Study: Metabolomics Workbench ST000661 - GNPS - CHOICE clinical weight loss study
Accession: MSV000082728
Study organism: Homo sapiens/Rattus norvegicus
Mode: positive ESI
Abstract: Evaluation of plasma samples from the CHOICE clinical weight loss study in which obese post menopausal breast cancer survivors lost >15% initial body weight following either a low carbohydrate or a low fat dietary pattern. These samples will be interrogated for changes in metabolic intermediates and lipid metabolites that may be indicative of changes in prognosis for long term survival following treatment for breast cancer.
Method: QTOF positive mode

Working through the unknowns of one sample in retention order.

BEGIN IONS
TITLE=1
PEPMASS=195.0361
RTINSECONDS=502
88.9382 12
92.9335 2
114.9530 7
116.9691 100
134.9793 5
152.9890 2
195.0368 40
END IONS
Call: Likely inorganic or metal-containing ion. Confidence 0.80.

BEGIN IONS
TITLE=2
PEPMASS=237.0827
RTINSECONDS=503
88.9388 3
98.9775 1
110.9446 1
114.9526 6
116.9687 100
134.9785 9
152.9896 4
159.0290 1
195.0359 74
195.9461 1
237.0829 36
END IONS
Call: Likely calcium adduct ion: CaC8H21O3S+. Confidence 0.93.

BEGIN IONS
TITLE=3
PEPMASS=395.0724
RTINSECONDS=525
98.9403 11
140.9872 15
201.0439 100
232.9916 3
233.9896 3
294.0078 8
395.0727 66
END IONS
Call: Tentative formulas, best first: C19H18Cl2FN2O2+ (score 0.32, explains 100%).

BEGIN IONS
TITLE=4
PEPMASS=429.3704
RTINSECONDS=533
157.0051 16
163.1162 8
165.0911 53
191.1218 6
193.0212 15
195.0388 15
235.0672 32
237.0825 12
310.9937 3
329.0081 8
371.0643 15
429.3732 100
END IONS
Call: Ion formula C29H49O2+; adduct and structure open. This scan alone may not settle the call.

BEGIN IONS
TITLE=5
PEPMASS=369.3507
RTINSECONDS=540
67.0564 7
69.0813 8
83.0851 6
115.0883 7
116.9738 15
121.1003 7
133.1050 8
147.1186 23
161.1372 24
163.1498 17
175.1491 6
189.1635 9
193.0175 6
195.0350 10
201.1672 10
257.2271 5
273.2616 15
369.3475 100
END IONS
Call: By mass alone: 83.0851 C6H11+.

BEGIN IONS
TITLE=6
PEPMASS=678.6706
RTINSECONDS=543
264.2737 5
278.2837 22 C19H36N+
284.2949 4 C18H38NO+
580.5254 20
580.5444 13
660.6381 7
660.6660 53 C44H86NO2+
678.6741 100 C44H88NO3+ (precursor)
END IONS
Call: Tentative composition C44H88NO3+. Likely class: Sphingolipids. This scan alone may not settle the call. Confidence 0.77.

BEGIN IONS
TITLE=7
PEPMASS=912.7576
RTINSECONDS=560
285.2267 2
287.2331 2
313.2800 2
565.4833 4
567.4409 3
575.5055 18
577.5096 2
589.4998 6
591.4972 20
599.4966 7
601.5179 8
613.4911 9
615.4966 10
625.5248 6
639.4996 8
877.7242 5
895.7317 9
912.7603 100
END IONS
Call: Losses from the precursor: H2O + NH3 to 877.7242. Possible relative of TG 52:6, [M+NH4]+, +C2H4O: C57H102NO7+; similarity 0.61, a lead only.

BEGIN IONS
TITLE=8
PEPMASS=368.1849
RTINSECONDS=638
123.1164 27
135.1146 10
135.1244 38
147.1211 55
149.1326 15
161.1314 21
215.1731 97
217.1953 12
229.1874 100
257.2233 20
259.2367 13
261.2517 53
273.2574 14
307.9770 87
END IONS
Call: Tentative composition C22H26NO4+. This scan alone may not settle the call. Much of the strong signal is not assigned to this ion.
